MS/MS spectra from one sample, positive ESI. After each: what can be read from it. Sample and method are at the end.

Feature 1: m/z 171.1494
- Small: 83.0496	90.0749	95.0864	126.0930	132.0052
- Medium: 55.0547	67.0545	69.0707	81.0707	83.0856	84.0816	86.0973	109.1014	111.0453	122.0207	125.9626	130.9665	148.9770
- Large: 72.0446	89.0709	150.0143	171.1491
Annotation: [M+H]+ of C9H18N2O; best candidate, uncertain: 3-Cyclohexyl-1,1-dimethylurea, CN(C)C(=O)NC1CCCCC1. (p = 0.61). It comes off at 2.5 min.
Peak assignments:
  55.0547 C4H7+
  67.0545 C5H7+
  69.0707 C5H9+
  72.0446 C3H6NO+ (C6H13N lost)
  81.0707 C6H9+ (C3H10N2O lost)
  83.0496 C5H7O+ (C4H12N2 lost)
  83.0856 C6H11+ (C3H8N2O lost)
  84.0816 C5H10N+ (C4H9NO lost)
  86.0973 C5H12N+ (C4H7NO lost)
  89.0709 C3H9N2O+ (C6H10 lost)
  95.0864 C7H11+ (C2H8N2O lost)
  109.1014 C8H13+ (CH6N2O lost)
  171.1491 precursor
Ranked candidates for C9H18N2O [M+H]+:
  3-Cyclohexyl-1,1-dimethylurea, CN(C)C(=O)NC1CCCCC1, p=0.61
  none of these, p=0.39

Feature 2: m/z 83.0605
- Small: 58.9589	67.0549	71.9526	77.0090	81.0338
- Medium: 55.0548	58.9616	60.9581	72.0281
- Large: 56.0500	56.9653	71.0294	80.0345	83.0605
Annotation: Ion formula C4H7N2+; adduct and structure open. A better scan would help confirm this. Some main peaks are unassigned, so the spectrum may be mixed. It comes off at 2.5 min.

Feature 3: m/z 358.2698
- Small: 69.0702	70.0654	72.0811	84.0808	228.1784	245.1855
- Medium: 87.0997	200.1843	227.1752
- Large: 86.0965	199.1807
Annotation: C18H36N3O4+; most likely C18H35N3O4 as [M+H]+. No structure assigned. (p = 0.99). It comes off at 2.6 min.
Peak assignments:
  86.0965 C5H12N+
  199.1807 C11H23N2O+
  227.1752 C12H23N2O2+
  245.1855 C12H25N2O3+
Ranked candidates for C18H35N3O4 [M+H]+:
  Leu-leu-leu, CC(C)CC(N)C(=O)NC(CC(C)C)C(=O)NC(CC(C)C)C(=O)O, p=0.15
  Ile-Ile-Ile, CCC(C)C(N)C(=O)NC(C(=O)NC(C(=O)O)C(C)CC)C(C)CC, p=0.04
  none of these, p=0.81

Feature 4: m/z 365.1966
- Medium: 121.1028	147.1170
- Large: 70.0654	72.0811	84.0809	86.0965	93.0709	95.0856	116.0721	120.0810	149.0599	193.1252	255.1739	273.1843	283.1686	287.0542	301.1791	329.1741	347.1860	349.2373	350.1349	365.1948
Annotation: Losses from the precursor: H2O to 347.1860, 2 H2O to 329.1741, CH2O2 + H2O to 301.1791. By mass alone: 147.1170 C11H15+, 120.0810 C8H10N+, 95.0856 C7H11+, 93.0709 C7H9+, 86.0965 C5H12N+, 84.0809 C5H10N+, 72.0811 C4H10N+, 70.0654 C4H8N+. Commonly read as 120.0810 (phenylalanine immonium), 86.0965 (leucine or isoleucine immonium), 84.0809 (lysine or pipecolate immonium), though other structures fit. Ranked ion formulas (unconfirmed): C21H25N4O2+ (score 0.44, explains 76%). It comes off at 2.7 min.

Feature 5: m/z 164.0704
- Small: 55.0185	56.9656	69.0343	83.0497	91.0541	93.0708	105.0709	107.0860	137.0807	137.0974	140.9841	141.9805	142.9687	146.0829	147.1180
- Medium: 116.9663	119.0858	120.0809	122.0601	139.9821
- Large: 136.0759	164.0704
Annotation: [M+H-H2O]+ of C9H11NO3; a weak lead is Tyrosine, NC(Cc1ccc(O)cc1)C(=O)O or something close to it. (p = 0.55). It comes off at 2.7 min.
Peak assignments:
  55.0185 C3H3O+
  69.0343 C4H5O+ (C5H5NO lost)
  83.0497 C5H7O+ (C4H3NO lost)
  91.0541 C7H7+ (C2H3NO2 lost)
  93.0708 C7H9+ (C2HNO2 lost)
  105.0709 C8H9+ (CHNO2 lost)
  120.0809 C8H10N+ (CO2 lost)
  122.0601 C7H8NO+ (C2H2O lost)
  136.0759 C8H10NO+ (CO lost)
  164.0704 precursor
Ranked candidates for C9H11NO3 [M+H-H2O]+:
  Tyrosine, NC(Cc1ccc(O)cc1)C(=O)O, p=0.07
  3-Hydroxyphenylalanine, NC(Cc1cccc(O)c1)C(=O)O, p=0.03
  none of these, p=0.90

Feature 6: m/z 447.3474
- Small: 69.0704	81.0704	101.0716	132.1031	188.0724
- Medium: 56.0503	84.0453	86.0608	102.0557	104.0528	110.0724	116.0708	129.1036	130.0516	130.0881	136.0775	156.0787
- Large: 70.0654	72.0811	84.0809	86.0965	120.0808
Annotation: By mass alone: 129.1036 C6H13N2O+, 120.0808 C8H10N+, 116.0708 C5H10NO2+, 102.0557 C4H8NO2+, 86.0965 C5H12N+, 86.0608 C4H8NO+, 84.0809 C5H10N+, 84.0453 C4H6NO+, 72.0811 C4H10N+, 70.0654 C4H8N+, 56.0503 C3H6N+. Commonly read as 120.0808 (phenylalanine immonium), 86.0965 (leucine or isoleucine immonium), 84.0809 (lysine or pipecolate immonium), though other structures fit. It comes off at 2.7 min.

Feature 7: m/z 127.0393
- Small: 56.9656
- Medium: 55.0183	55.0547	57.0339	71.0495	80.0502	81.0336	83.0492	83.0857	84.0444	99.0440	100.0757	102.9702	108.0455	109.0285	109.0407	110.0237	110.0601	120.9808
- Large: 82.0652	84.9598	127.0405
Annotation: Ion formula C6H7O3+; adduct and structure open. It comes off at 2.7 min.

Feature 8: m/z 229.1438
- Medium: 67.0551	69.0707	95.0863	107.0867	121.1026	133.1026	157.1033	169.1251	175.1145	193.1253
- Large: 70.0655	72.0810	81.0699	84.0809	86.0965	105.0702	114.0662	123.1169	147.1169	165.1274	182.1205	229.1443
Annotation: Losses from the precursor: CH2O2 + H2O to 165.1274. By mass alone: 123.1169 C9H15+, 107.0867 C8H11+, 95.0863 C7H11+, 86.0965 C5H12N+, 84.0809 C5H10N+, 81.0699 C6H9+, 72.0810 C4H10N+, 70.0655 C4H8N+, 69.0707 C5H9+, 67.0551 C5H7+. Commonly read as 86.0965 (leucine or isoleucine immonium), 84.0809 (lysine or pipecolate immonium), 70.0655 (proline immonium), though other structures fit. It comes off at 2.8 min.

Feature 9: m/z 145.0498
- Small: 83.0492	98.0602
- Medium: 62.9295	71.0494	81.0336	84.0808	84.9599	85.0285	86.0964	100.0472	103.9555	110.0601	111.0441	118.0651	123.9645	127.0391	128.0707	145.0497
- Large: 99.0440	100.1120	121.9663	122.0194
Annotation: Ion formula C6H9O4+; adduct and structure open. Some main peaks are unassigned, so the spectrum may be mixed. It comes off at 2.8 min.

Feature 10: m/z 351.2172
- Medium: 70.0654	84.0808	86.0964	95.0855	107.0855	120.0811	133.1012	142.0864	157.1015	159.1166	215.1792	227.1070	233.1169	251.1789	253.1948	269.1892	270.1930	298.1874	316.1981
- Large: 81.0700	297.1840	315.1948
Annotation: Losses from the precursor: 2 H2O to 315.1948, 3 H2O to 297.1840. By mass alone: 159.1166 C12H15+, 157.1015 C12H13+, 133.1012 C10H13+, 120.0811 C8H10N+, 107.0855 C8H11+, 95.0855 C7H11+, 86.0964 C5H12N+, 84.0808 C5H10N+, 81.0700 C6H9+, 70.0654 C4H8N+. Commonly read as 86.0964 (leucine or isoleucine immonium), 84.0808 (lysine or pipecolate immonium), 70.0654 (proline immonium), though other structures fit. It comes off at 2.9 min.

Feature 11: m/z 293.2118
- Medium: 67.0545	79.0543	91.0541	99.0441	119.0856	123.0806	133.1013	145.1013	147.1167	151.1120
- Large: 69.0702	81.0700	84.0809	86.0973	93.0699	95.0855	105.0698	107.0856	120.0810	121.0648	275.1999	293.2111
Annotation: Losses from the precursor: H2O to 275.1999. By mass alone: 147.1167 C11H15+, 145.1013 C11H13+, 133.1013 C10H13+, 119.0856 C9H11+, 107.0856 C8H11+, 105.0698 C8H9+, 95.0855 C7H11+, 93.0699 C7H9+, 91.0541 C7H7+, 86.0973 C5H12N+, 84.0809 C5H10N+, 81.0700 C6H9+, 79.0543 C6H7+, 69.0702 C5H9+, 67.0545 C5H7+. Commonly read as 91.0541 (benzyl or tropylium), 86.0973 (leucine or isoleucine immonium), 84.0809 (lysine or pipecolate immonium), though other structures fit. It comes off at 2.9 min.

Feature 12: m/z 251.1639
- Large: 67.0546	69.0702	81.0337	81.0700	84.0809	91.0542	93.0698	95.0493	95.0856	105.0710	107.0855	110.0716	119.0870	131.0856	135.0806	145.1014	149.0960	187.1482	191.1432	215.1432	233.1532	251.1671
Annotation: Losses from the precursor: H2O to 233.1532, 2 H2O to 215.1432, C2H4O2 to 191.1432, CH2O2 + H2O to 187.1482. By mass alone: 145.1014 C11H13+, 131.0856 C10H11+, 107.0855 C8H11+, 105.0710 C8H9+, 95.0856 C7H11+, 93.0698 C7H9+, 91.0542 C7H7+, 84.0809 C5H10N+, 81.0700 C6H9+, 69.0702 C5H9+, 67.0546 C5H7+. Commonly read as 91.0542 (benzyl or tropylium), 84.0809 (lysine or pipecolate immonium), though other structures fit. It comes off at 2.9 min.

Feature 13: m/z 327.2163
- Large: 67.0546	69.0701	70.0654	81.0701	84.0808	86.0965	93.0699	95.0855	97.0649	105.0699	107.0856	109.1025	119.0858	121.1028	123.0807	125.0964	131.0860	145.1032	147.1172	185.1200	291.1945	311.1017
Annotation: Losses from the precursor: 2 H2O to 291.1945. By mass alone: 147.1172 C11H15+, 131.0860 C10H11+, 119.0858 C9H11+, 109.1025 C8H13+, 107.0856 C8H11+, 105.0699 C8H9+, 95.0855 C7H11+, 93.0699 C7H9+, 86.0965 C5H12N+, 84.0808 C5H10N+, 81.0701 C6H9+, 70.0654 C4H8N+, 69.0701 C5H9+, 67.0546 C5H7+. Commonly read as 86.0965 (leucine or isoleucine immonium), 84.0808 (lysine or pipecolate immonium), 70.0654 (proline immonium), though other structures fit. It comes off at 3.0 min.

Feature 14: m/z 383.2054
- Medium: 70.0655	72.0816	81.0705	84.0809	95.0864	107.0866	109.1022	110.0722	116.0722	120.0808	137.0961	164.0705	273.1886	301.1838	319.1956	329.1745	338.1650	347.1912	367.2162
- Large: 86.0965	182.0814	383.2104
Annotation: Losses from the precursor: 3 H2O to 329.1745. By mass alone: 120.0808 C8H10N+, 109.1022 C8H13+, 107.0866 C8H11+, 95.0864 C7H11+, 86.0965 C5H12N+, 84.0809 C5H10N+, 81.0705 C6H9+, 72.0816 C4H10N+, 70.0655 C4H8N+. Commonly read as 120.0808 (phenylalanine immonium), 86.0965 (leucine or isoleucine immonium), 84.0809 (lysine or pipecolate immonium), though other structures fit. It comes off at 3.0 min.

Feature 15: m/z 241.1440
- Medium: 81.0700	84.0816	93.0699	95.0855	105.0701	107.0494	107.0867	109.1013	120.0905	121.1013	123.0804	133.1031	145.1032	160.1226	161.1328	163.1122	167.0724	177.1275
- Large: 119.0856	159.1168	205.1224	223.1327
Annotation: Losses from the precursor: H2O to 223.1327, 2 H2O to 205.1224, CH2O2 + H2O to 177.1275, C6H10O4 to 95.0855. By mass alone: 161.1328 C12H17+, 121.1013 C9H13+, 119.0856 C9H11+, 109.1013 C8H13+, 107.0867 C8H11+, 105.0701 C8H9+, 95.0855 C7H11+, 93.0699 C7H9+, 84.0816 C5H10N+, 81.0700 C6H9+. Commonly read as 84.0816 (lysine or pipecolate immonium), though other structures fit. It comes off at 3.0 min.

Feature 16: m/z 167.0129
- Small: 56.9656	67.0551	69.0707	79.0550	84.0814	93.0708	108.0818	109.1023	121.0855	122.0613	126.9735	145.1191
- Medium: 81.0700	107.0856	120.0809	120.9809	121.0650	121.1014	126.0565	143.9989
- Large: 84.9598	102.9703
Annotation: Probably not a sample metabolite as such: calcium adduct ion, CaC5H7N2O2+. A better scan would help confirm this. (p = 0.84). It comes off at 3.0 min.

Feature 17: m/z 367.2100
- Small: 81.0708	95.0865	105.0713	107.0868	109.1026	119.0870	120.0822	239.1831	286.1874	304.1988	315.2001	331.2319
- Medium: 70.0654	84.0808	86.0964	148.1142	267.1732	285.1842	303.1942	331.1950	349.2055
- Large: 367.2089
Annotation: Losses from the precursor: HCl to 331.2319, CH2O2 + H2O to 303.1942. By mass alone: 109.1026 C8H13+, 107.0868 C8H11+, 105.0713 C8H9+, 95.0865 C7H11+, 86.0964 C5H12N+, 84.0808 C5H10N+, 81.0708 C6H9+, 70.0654 C4H8N+. Commonly read as 86.0964 (leucine or isoleucine immonium), 84.0808 (lysine or pipecolate immonium), 70.0654 (proline immonium), though other structures fit. It comes off at 3.0 min.

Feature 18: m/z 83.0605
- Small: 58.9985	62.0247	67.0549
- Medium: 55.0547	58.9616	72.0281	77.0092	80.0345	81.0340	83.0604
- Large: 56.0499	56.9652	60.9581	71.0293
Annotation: Ion formula C4H7N2+; adduct and structure open. A better scan would help confirm this. Some main peaks are unassigned, so the spectrum may be mixed. It comes off at 3.0 min.

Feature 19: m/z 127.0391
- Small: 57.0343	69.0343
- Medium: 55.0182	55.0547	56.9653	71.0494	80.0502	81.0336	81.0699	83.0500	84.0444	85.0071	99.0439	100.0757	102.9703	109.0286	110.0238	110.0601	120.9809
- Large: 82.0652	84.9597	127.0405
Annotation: Ion formula probably C6H7O3+. Some main peaks are unassigned, so the spectrum may be mixed. It comes off at 3.1 min.

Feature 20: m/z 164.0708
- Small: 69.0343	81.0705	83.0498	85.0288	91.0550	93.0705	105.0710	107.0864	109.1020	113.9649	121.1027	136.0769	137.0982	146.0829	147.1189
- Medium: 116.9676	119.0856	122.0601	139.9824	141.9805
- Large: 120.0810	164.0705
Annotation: C9H10NO2+; most likely C9H9NO2 as [M+H]+. No structure assigned. It comes off at 3.2 min.

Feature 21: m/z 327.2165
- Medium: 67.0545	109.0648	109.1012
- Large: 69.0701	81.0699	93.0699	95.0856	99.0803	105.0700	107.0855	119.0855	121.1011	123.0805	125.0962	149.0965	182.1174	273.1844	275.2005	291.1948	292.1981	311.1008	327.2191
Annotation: Losses from the precursor: 2 H2O to 291.1948, 3 H2O to 273.1844. By mass alone: 121.1011 C9H13+, 119.0855 C9H11+, 109.1012 C8H13+, 107.0855 C8H11+, 105.0700 C8H9+, 95.0856 C7H11+, 93.0699 C7H9+, 81.0699 C6H9+, 69.0701 C5H9+, 67.0545 C5H7+. It comes off at 3.2 min.

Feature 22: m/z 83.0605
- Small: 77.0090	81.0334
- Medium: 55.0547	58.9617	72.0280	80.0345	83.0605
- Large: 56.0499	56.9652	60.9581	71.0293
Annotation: Ion formula C4H7N2+; adduct and structure open. A better scan would help confirm this. Some main peaks are unassigned, so the spectrum may be mixed. It comes off at 3.2 min.

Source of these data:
Organism or sample type: Mus musculus
Instrument: Q-Exactive
Preparation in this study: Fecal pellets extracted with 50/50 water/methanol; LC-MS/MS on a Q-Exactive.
Setting: On counter
Latitude and longitude as deposited: 32.84 N, 117.26 W
Extract: 50/50 water/methanol
Dose: 6 weeks
Treatment: room air control
Genotype: LDLR knockout
Material: feces
Time: collection 1
Medium: high-fat diet
Cage: 8
Project: Mouse Fecal Metabolites
